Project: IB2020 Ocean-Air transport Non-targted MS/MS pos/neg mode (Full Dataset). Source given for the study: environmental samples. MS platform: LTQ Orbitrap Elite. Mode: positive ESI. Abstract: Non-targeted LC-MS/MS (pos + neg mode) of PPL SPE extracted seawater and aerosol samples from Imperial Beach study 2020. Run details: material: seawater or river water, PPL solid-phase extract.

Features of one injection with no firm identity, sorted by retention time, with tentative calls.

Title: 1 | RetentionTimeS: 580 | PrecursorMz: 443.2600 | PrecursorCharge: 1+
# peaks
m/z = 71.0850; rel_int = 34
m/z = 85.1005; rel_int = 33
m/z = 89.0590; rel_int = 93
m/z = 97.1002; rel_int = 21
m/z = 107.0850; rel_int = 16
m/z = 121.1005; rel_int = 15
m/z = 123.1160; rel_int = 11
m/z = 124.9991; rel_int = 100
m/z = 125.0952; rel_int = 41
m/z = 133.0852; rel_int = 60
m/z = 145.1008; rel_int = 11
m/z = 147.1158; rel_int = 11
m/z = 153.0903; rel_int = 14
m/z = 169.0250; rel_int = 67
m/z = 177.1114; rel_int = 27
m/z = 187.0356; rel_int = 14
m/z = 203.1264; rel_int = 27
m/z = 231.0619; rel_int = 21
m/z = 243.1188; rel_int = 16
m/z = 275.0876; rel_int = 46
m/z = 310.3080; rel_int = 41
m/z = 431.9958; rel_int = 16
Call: Small ions: 153.0903 C9H13O2+, 147.1158 C11H15+, 133.0852 C6H13O3+, 125.0952 C8H13O+, 123.1160 C9H15+, 121.1005 C9H13+, 107.0850 C8H11+, 97.1002 C7H13+, 89.0590 C4H9O2+, 85.1005 C6H13+, 71.0850 C5H11+. Ranked ion formulas (unconfirmed): C21H40NaO8+, score 0.09.

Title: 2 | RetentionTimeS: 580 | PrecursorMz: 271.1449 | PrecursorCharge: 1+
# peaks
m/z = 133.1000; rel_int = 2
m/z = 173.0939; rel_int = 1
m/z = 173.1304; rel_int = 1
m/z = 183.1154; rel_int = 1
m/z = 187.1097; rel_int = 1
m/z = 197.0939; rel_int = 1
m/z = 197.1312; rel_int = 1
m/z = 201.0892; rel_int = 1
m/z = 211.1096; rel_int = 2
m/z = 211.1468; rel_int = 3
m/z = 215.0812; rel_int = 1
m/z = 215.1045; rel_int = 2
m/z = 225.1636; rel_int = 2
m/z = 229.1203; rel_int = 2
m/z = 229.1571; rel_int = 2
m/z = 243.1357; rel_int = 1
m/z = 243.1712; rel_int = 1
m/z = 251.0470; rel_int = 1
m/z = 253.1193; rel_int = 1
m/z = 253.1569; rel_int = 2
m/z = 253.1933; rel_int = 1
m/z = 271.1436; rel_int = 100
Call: Likely calcium adduct ion: CaC12H25NO3+. Estimated probability 0.55.

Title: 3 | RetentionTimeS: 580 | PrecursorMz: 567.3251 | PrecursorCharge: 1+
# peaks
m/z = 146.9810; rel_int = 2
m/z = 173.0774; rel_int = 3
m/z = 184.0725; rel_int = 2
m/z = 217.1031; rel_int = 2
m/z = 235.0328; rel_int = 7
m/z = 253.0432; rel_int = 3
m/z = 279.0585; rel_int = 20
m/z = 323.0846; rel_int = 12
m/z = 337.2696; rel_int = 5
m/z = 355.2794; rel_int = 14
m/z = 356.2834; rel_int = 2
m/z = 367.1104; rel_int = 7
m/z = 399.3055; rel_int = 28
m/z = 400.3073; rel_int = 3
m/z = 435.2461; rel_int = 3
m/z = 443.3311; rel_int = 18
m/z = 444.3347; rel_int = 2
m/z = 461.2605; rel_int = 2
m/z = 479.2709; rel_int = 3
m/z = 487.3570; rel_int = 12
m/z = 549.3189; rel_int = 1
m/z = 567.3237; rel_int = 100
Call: C25H53NaO10P+; most likely C25H53O10P as [M+Na]+. No structure assigned. Likely class: Organic phosphoric acids and derivatives. This ion alone may not settle the call. Estimated probability 0.86.
Peak assignments: 146.9810 = C2H5NaO4P+; 173.0774 = C6H14NaO4+; 217.1031 = C8H18NaO5+; 235.0328 = C6H13NaO6P+; 253.0432 = C6H15NaO7P+; 279.0585 = C8H17NaO7P+; 323.0846 = C10H21NaO8P+; 337.2696 = C19H38NaO3+; 355.2794 = C19H40NaO4+; 367.1104 = C12H25NaO9P+; 399.3055 = C21H44NaO5+; 435.2461 = C19H41NaO7P+; 443.3311 = C23H48NaO6+; 461.2605 = C21H43NaO7P+; 479.2709 = C21H45NaO8P+; 487.3570 = C25H52NaO7+; 567.3237 = precursor

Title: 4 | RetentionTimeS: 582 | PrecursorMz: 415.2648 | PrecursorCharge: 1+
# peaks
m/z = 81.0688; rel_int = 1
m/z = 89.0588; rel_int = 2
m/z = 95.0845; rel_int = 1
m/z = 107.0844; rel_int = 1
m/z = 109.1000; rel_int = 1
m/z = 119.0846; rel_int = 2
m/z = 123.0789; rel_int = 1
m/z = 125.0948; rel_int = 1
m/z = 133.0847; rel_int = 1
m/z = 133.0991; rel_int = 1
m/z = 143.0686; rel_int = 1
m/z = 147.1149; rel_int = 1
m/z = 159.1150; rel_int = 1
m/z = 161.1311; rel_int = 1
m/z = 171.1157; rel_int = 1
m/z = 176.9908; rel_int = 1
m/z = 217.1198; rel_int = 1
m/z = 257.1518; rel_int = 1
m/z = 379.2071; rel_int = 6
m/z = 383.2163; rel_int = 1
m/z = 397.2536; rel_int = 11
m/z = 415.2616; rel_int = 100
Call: Neutral losses: H2O to 397.2536. Small ions: 171.1157 C13H15+, 161.1311 C12H17+, 133.0847 C6H13O3+, 125.0948 C8H13O+, 119.0846 C9H11+, 109.1000 C8H13+, 107.0844 C8H11+, 95.0845 C7H11+, 89.0588 C4H9O2+.

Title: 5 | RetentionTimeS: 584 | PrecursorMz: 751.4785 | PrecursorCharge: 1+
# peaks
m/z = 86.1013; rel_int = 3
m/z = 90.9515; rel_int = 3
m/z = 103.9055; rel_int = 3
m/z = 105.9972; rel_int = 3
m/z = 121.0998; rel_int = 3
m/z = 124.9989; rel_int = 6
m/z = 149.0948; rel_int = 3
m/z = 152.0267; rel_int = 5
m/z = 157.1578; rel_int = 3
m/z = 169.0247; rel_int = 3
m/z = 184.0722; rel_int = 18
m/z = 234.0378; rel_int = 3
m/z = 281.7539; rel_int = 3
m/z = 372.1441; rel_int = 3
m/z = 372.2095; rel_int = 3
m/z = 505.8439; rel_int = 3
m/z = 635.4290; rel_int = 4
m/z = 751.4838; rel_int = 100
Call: Small ions: 157.1578 C10H21O+, 149.0948 C10H13O+.

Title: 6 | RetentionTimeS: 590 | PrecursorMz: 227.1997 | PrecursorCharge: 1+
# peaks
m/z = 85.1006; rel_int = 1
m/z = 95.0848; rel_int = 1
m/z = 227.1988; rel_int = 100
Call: The ion is C14H27O2+. A better scan would help confirm this. Estimated probability 0.96.
Peak assignments: 85.1006 = C6H13+; 95.0848 = C7H11+; 227.1988 = precursor

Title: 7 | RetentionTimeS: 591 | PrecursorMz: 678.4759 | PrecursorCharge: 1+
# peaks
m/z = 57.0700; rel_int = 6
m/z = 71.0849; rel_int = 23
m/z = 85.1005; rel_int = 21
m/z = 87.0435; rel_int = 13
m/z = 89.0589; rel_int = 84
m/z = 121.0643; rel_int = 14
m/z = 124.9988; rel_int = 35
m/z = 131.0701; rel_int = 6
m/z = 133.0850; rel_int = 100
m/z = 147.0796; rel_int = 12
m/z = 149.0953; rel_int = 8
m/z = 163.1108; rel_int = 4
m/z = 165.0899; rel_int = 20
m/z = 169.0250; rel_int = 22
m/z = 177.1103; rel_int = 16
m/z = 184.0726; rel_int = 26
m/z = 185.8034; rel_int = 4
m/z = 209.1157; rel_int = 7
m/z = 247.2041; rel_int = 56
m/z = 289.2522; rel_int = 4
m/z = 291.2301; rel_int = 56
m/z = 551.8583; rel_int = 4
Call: [M+NH4]+ of C35H64O11; a weak lead is CC(C)CCCCCCc1ccc(OCCOCCOCCOCCOCCOCCOCCOCCOCCOCCO)cc1 or something close to it. Likely class: Phenol ethers. Estimated probability 0.52.
Chance of each structure for C35H64O11 [M+NH4]+: CCCCCCCCCc1ccc(OCCOCCOCCOCCOCCOCCOCCOCCOCCOCCO)cc1 29%; CCCCCCC(C)(C)c1ccc(OCCOCCOCCOCCOCCOCCOCCOCCOCCOCCO)cc1 14%; CC(C)C(C)CC(C)(C)c1ccc(OCCOCCOCCOCCOCCOCCOCCOCCOCCOCCO)cc1 6%; CC(C)CCCCCCc1ccc(OCCOCCOCCOCCOCCOCCOCCOCCOCCOCCO)cc1 3%; other 48%
Peak assignments: 57.0700 = C4H9+; 71.0849 = C5H11+; 85.1005 = C6H13+; 87.0435 = C4H7O2+; 89.0589 = C4H9O2+; 121.0643 = C8H9O+; 131.0701 = C6H11O3+; 133.0850 = C6H13O3+; 147.0796 = C10H11O+; 149.0953 = C10H13O+; 163.1108 = C11H15O+; 165.0899 = C10H13O2+; 177.1103 = C8H17O4+; 184.0726 = C9H12O4+•; 209.1157 = C12H17O3+; 247.2041 = C17H27O+; 291.2301 = C19H31O2+

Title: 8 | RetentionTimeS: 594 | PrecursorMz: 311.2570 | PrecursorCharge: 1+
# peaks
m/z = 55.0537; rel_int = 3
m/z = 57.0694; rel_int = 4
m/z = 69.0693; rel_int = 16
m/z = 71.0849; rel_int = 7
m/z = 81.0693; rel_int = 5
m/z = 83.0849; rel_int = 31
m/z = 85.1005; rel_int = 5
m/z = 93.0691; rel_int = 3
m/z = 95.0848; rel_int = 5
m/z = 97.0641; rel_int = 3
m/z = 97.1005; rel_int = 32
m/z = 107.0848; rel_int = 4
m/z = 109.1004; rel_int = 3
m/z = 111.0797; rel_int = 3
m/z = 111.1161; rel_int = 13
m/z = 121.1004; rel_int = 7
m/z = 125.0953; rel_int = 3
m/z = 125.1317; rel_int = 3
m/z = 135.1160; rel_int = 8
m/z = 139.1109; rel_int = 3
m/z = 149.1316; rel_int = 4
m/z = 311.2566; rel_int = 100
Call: C19H35O3+; most likely C19H36O4 as [M+H-H2O]+. No structure assigned. Likely class: Glycerolipids. Estimated probability 0.87.
Peak assignments: 55.0537 = C4H7+; 57.0694 = C4H9+; 69.0693 = C5H9+; 71.0849 = C5H11+; 81.0693 = C6H9+; 83.0849 = C6H11+; 85.1005 = C6H13+; 93.0691 = C7H9+; 95.0848 = C7H11+; 97.0641 = C6H9O+; 97.1005 = C7H13+; 107.0848 = C8H11+; 109.1004 = C8H13+; 111.0797 = C7H11O+; 111.1161 = C8H15+; 121.1004 = C9H13+; 125.0953 = C8H13O+; 125.1317 = C9H17+; 135.1160 = C10H15+; 139.1109 = C9H15O+; 149.1316 = C11H17+; 311.2566 = precursor
